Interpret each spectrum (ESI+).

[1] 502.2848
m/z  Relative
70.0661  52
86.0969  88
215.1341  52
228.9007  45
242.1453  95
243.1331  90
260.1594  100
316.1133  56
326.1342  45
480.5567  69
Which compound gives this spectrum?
By mass alone: 86.0969 C5H12N+. Often a marker: 86.0969 (leucine or isoleucine immonium); isomers are possible.

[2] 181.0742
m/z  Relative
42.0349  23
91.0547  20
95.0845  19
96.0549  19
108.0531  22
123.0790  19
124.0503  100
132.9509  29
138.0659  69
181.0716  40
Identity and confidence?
By mass alone: 91.0547 C7H7+. Often a marker: 91.0547 (benzyl or tropylium); isomers are possible.

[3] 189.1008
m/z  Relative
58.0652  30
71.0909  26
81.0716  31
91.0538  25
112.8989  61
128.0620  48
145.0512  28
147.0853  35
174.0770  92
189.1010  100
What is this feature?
By mass alone: 91.0538 C7H7+, 58.0652 C3H8N+. Often a marker: 91.0538 (benzyl or tropylium); isomers are possible.

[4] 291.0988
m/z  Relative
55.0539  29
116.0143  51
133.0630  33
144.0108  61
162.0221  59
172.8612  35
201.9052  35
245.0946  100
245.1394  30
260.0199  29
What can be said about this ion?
Neutral losses: CH2O2 to 245.0946. By mass alone: 55.0539 C4H7+.

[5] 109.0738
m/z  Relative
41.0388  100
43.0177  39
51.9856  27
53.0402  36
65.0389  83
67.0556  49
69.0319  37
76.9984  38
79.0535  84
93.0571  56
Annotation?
By mass alone: 79.0535 C6H7+, 41.0388 C3H5+.

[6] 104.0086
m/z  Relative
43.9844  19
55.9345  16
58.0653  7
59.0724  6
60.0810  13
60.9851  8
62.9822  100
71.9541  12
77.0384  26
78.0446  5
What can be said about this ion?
Reads as inorganic or metal-containing ion. Estimated probability 0.80.

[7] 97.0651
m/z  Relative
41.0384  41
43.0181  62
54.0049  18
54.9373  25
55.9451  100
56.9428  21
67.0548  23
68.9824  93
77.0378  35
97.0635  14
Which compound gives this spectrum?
C6H9O+; most likely C6H8O as [M+H]+. No structure assigned. Much of the strong signal is not assigned to this ion.

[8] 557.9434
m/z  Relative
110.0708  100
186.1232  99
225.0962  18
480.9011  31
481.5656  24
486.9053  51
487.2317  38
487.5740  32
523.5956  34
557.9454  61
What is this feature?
By mass alone: 110.0708 C5H8N3+. Often a marker: 110.0708 (histidine immonium); isomers are possible.

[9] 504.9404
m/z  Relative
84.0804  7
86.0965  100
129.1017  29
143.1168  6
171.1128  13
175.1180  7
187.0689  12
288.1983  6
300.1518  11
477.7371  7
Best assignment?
By mass alone: 171.1128 C8H15N2O2+, 86.0965 C5H12N+, 84.0804 C5H10N+. Often a marker: 86.0965 (leucine or isoleucine immonium); isomers are possible.

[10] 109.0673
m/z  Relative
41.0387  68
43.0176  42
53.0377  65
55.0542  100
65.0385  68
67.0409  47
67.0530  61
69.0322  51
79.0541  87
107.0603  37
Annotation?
Unknown.

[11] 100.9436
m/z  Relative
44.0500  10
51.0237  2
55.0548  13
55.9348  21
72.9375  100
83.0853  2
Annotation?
Unassigned.

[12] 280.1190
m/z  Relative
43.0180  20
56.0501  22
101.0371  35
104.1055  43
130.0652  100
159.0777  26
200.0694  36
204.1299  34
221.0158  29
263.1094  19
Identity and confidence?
By mass alone: 130.0652 C9H8N+, 56.0501 C3H6N+, 43.0180 C2H3O+. Often a marker: 130.0652 (indole methylene); isomers are possible.

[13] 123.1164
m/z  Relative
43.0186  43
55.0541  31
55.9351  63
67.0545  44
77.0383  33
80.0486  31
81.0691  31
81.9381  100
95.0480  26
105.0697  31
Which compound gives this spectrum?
Best ion formula, uncertain: C9H15+. Much of the strong signal is not assigned to this ion.

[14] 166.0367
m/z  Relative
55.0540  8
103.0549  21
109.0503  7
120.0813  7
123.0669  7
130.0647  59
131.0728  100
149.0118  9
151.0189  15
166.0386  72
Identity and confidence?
No confident match or formula.

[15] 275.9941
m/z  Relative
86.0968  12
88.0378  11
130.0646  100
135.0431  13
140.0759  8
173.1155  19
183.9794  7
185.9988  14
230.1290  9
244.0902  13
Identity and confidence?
No confident match or formula.

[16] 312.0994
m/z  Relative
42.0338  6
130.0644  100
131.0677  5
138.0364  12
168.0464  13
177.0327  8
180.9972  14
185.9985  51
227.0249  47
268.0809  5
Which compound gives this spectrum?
By mass alone: 130.0644 C9H8N+, 42.0338 C2H4N+. Often a marker: 130.0644 (indole methylene); isomers are possible.

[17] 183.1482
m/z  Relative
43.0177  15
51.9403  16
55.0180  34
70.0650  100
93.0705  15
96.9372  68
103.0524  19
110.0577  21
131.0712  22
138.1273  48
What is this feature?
Best ion formula, uncertain: C10H19N2O+. Much of the strong signal is not assigned to this ion.

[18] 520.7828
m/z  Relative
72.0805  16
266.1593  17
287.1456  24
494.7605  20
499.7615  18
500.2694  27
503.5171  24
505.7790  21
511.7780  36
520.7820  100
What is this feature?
By mass alone: 72.0805 C4H10N+.

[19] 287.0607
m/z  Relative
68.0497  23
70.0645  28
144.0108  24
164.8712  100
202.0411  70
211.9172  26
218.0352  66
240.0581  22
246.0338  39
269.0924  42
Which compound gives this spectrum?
By mass alone: 70.0645 C4H8N+, 68.0497 C4H6N+. Often a marker: 70.0645 (proline immonium); isomers are possible.

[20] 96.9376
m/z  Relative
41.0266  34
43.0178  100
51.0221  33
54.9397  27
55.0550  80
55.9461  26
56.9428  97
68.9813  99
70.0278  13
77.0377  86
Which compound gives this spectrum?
Unknown.

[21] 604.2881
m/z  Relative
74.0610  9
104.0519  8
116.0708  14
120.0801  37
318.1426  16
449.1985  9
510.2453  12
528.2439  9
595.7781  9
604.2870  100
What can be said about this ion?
By mass alone: 120.0801 C8H10N+, 116.0708 C5H10NO2+. Often a marker: 120.0801 (phenylalanine immonium); isomers are possible.

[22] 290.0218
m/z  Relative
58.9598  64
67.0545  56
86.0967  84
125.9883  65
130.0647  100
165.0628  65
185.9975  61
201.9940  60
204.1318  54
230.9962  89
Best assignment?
By mass alone: 130.0647 C9H8N+, 86.0967 C5H12N+, 67.0545 C5H7+. Often a marker: 130.0647 (indole methylene), 86.0967 (leucine or isoleucine immonium); isomers are possible.

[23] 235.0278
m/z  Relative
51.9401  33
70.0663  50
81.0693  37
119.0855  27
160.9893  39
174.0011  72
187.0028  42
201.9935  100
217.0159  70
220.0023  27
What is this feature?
By mass alone: 81.0693 C6H9+.

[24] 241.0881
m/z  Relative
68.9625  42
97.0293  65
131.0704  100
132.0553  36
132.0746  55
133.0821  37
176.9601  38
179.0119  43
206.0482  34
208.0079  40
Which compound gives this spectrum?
By mass alone: 132.0553 C7H6N3+, 131.0704 C6H11O3+.

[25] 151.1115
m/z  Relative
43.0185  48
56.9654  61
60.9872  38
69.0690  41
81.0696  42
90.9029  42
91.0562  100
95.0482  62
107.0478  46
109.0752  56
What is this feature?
The ion is C10H15O+. Much of the strong signal is not assigned to this ion.

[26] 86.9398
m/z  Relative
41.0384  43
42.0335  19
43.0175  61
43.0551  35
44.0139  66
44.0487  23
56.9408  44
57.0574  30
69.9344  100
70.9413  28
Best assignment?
No annotation.

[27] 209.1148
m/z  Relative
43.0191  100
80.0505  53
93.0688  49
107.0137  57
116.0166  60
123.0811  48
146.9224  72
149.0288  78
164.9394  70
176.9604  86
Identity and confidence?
No confident match or formula.

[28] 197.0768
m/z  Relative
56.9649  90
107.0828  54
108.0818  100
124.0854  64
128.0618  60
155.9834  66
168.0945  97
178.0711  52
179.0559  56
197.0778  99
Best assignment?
Unassigned.

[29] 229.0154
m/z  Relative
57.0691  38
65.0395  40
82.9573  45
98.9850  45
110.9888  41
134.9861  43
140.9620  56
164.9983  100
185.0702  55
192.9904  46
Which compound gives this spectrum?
Neutral losses: C6H10O4 to 82.9573.

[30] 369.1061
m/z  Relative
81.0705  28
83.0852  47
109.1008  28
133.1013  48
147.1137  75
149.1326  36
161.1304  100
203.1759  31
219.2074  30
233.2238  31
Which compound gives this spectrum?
By mass alone: 149.1326 C11H17+, 133.1013 C10H13+, 109.1008 C8H13+, 83.0852 C6H11+, 81.0705 C6H9+.

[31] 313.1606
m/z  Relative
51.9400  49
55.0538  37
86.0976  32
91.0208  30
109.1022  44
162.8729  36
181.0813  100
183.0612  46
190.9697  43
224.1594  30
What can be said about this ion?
By mass alone: 55.0538 C4H7+.

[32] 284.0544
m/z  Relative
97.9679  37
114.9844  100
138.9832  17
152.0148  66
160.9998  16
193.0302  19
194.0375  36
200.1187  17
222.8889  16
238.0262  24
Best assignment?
Unknown.

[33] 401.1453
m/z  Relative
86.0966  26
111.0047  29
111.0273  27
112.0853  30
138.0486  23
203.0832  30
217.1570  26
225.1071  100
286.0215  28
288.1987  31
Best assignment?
By mass alone: 86.0966 C5H12N+. Often a marker: 86.0966 (leucine or isoleucine immonium); isomers are possible.

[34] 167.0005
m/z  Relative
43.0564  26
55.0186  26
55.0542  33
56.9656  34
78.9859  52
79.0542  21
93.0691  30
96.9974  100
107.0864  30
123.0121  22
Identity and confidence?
Neutral losses: CO2 to 123.0121. By mass alone: 55.0186 C3H3O+.

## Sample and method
Species: Homo sapiens
MS platform: 6545 Q-TOF LC/MS
Study: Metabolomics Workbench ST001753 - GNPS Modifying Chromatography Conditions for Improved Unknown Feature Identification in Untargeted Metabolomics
